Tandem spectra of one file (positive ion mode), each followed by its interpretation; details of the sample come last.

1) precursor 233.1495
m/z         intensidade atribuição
56.0497     147         C3H6N+ (C7H15NO4 lost)
58.0653     45          C3H8N+ (C7H13NO4 lost)
72.0808     68          C4H10N+ (C6H11NO4 lost)
74.0600     999         C3H8NO+ (C7H13NO3 lost)
86.0963     311         C5H12N+ (C5H9NO4 lost)
132.1018    198         C6H14NO2+ (C4H7NO2 lost)
134.0814    46          C5H12NO3+ (C5H9NO lost)
187.1439    190         C9H19N2O2+ (CH2O2 lost)
215.1383    69          C10H19N2O3+ (H2O lost)
233.1493    174         precursor
Annotation: Ion C10H21N2O4+, likely [M+H]+ of C10H20N2O4; structure open. Likely class: Carboxylic acids and derivatives. tR 1.9 min.
Candidates for C10H20N2O4 [M+H]+, with the chance of each: Threonylleucine, CC(C)CC(NC(=O)C(N)C(C)O)C(=O)O, p=0.30 | Thr-Ile, CCC(C)C(NC(=O)C(N)C(C)O)C(=O)O, p=0.10 | something else, p=0.60

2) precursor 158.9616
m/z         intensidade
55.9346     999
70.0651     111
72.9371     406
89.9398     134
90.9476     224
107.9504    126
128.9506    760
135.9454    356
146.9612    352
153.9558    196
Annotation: Reads as inorganic or metal-containing ion. tR 1.9 min.

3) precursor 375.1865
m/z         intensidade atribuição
70.0650     231         C4H8N+
72.0807     445         C4H10N+
84.0443     478         C4H6NO+
84.0805     230         C5H10N+
86.0963     999         C5H12N+
129.1021    195         C6H13N2O+
134.0445    166         C4H8NO4+
143.1176    181         C7H15N2O+
147.0762    172         C5H11N2O3+
200.1392    182         C9H18N3O2+ (C6H9NO5 lost)
Annotation: [M+H]+ of C15H26N4O7; a weak lead is Leu-Asn-Glu, CC(C)CC(N)C(=O)NC(CC(N)=O)C(=O)NC(CCC(=O)O)C(=O)O or something close to it. Likely class: Polypeptides. tR 1.7 min.

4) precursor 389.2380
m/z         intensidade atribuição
70.0650     98          C4H8N+
72.0807     126         C4H10N+
84.0443     180         C4H6NO+
84.0807     999         C5H10N+
86.0963     272         C5H12N+
102.0549    92          C4H8NO2+
129.1021    388         C6H13N2O+
130.0498    69          C5H8NO3+
240.1332    86          C11H18N3O3+ (C6H15NO3 lost)
389.2415    318         precursor
Annotation: [M+H]+ of C17H32N4O6; a weak lead is glutamylleucyllysine, CC(C)CC(NC(=O)C(N)CCC(=O)O)C(=O)NC(CCCCN)C(=O)O or something close to it. Likely class: Polypeptides. tR 1.6 min.
Candidates for C17H32N4O6 [M+H]+, with the chance of each: glutamylleucyllysine, CC(C)CC(NC(=O)C(N)CCC(=O)O)C(=O)NC(CCCCN)C(=O)O, p=0.21 | leucylglutamyllysine, CC(C)CC(N)C(=O)NC(CCC(=O)O)C(=O)NC(CCCCN)C(=O)O, p=0.09 | glutamylisoleucyllysine, CCC(C)C(NC(=O)C(N)CCC(=O)O)C(=O)NC(CCCCN)C(=O)O, p=0.06 | IEK, CCC(C)C(N)C(=O)NC(CCC(=O)O)C(=O)NC(CCCCN)C(=O)O, p=0.04 | something else, p=0.60

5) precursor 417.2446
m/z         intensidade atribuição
70.0651     999         C4H8N+
84.0808     130         C5H10N+
86.0963     160         C5H12N+
110.0712    148         C5H8N3+
112.0867    231         C5H10N3+
137.0457    583         C5H5N4O+
138.0501    161
241.1282    145         C10H17N4O3+ (C7H16N2O3 lost)
304.1603    159         C11H22N5O5+ (C6H11NO lost)
417.2440    947         precursor
Annotation: [M+H]+ of C17H32N6O6; a weak lead is Arg-Glu-Ile, CCC(C)C(NC(=O)C(CCC(=O)O)NC(=O)C(N)CCCN=C(N)N)C(=O)O or something close to it. tR 1.8 min.
Candidates for C17H32N6O6 [M+H]+, with the chance of each: Arg-Glu-Ile, CCC(C)C(NC(=O)C(CCC(=O)O)NC(=O)C(N)CCCN=C(N)N)C(=O)O, p=0.07 | Arg-Glu-Leu, CC(C)CC(NC(=O)C(CCC(=O)O)NC(=O)C(N)CCCN=C(N)N)C(=O)O, p=0.03 | something else, p=0.90

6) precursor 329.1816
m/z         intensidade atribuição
70.0651     423         C4H8N+
72.0807     999         C4H10N+
110.0712    197         C5H8N3+
116.0705    557         C5H10NO2+
127.0866    219         C6H11N2O+
141.1018    166         C7H13N2O+ (C7H12N2O4 lost)
169.0968    170         C8H13N2O2+ (C6H12N2O3 lost)
186.1235    500         C8H16N3O2+ (C6H9NO3 lost)
196.0600    207         C9H10NO4+ (C5H15N3O lost)
214.1182    588         C9H16N3O3+ (C5H9NO2 lost)
Annotation: [M+H]+ of C14H24N4O5; a weak lead is Asn-Val-Pro, CC(C)C(NC(=O)C(N)CC(N)=O)C(=O)N1CCCC1C(=O)O or something close to it. Likely class: Carboxylic acids and derivatives. tR 1.7 min.
Candidates for C14H24N4O5 [M+H]+, with the chance of each: Asn-Val-Pro, CC(C)C(NC(=O)C(N)CC(N)=O)C(=O)N1CCCC1C(=O)O, p=0.60 | something else, p=0.40

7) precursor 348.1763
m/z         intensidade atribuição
60.0446     139         C2H6NO+
72.0807     171         C4H10N+
74.0599     218         C3H8NO+
84.0443     176         C4H6NO+
86.0963     999         C5H12N+
87.0553     119         C3H7N2O+
148.0602    180         C5H10NO4+
173.1283    666         C8H17N2O2+ (C6H9NO5 lost)
201.1230    422         C9H17N2O3+ (C5H9NO4 lost)
231.0970    151         C9H15N2O5+ (C5H11NO2 lost)
Annotation: Ion C14H26N3O7+, likely [M+H]+ of C14H25N3O7; structure open. Likely class: Polypeptides. tR 2.0 min.
Candidates for C14H25N3O7 [M+H]+, with the chance of each: Leu-Ser-Glu, CC(C)CC(N)C(=O)NC(CO)C(=O)NC(CCC(=O)O)C(=O)O, p=0.17 | something else, p=0.83

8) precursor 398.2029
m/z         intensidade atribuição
83.0604     76          C4H7N2+
110.0712    999         C5H8N3+
118.0319    88
147.0585    202
151.9834    69
176.0816    84          C9H10N3O+
217.0817    69          C8H13N2O5+ (C9H15N3O lost)
267.1085    169         C11H15N4O4+ (C6H13NO2 lost)
268.0780    249
398.2032    198         precursor
Annotation: Ion C17H28N5O6+, likely [M+H]+ of C17H27N5O6; structure open. Likely class: Polypeptides. tR 1.7 min.
Candidates for C17H27N5O6 [M+H]+, with the chance of each: CCC(C)C(NC(=O)C(CCC(=O)O)NC(=O)C(N)Cc1cnc[nH]1)C(=O)O, p=0.08 | CC(C)CC(NC(=O)C(CCC(=O)O)NC(=O)C(N)Cc1cnc[nH]1)C(=O)O, p=0.06 | something else, p=0.86

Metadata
Species: Mus musculus
Mass spectrometer: Q Exactive
Dataset: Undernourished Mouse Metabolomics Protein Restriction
